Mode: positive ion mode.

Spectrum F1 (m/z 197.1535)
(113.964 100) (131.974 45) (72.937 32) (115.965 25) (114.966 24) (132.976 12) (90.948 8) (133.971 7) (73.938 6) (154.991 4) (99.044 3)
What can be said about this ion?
Likely inorganic or metal-containing ion. Retention time: 10.5 min.

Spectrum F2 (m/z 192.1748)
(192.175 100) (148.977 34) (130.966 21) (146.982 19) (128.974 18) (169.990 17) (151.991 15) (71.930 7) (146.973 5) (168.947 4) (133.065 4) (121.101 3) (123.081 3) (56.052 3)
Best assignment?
The ion is C13H22N+. This scan alone may not settle the call. Much of the strong signal is not assigned to this ion. Retention time: 10.5 min.

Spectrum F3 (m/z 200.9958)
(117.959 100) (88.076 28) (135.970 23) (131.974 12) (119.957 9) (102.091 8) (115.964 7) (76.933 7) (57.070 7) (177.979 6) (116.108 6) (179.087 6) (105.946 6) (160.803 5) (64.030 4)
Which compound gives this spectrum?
Likely inorganic or metal-containing ion. Retention time: 10.5 min.

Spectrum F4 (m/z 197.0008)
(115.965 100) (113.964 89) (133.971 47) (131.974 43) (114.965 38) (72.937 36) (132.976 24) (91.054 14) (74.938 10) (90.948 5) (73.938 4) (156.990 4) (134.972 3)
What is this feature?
Likely inorganic or metal-containing ion. Retention time: 10.6 min.

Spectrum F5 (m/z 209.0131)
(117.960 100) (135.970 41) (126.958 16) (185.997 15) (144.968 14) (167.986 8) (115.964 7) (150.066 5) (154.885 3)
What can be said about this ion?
Likely inorganic or metal-containing ion. Retention time: 10.7 min.

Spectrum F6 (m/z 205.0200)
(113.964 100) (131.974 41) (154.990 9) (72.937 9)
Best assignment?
Likely inorganic or metal-containing ion. Retention time: 10.7 min.

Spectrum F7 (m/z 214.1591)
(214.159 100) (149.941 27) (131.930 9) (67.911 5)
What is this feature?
Likely inorganic or metal-containing ion. This scan alone may not settle the call. Retention time: 11.8 min.

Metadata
Instrument: Q Exactive
Run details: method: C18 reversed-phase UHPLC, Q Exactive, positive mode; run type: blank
Study: SEED - Rat Cecum
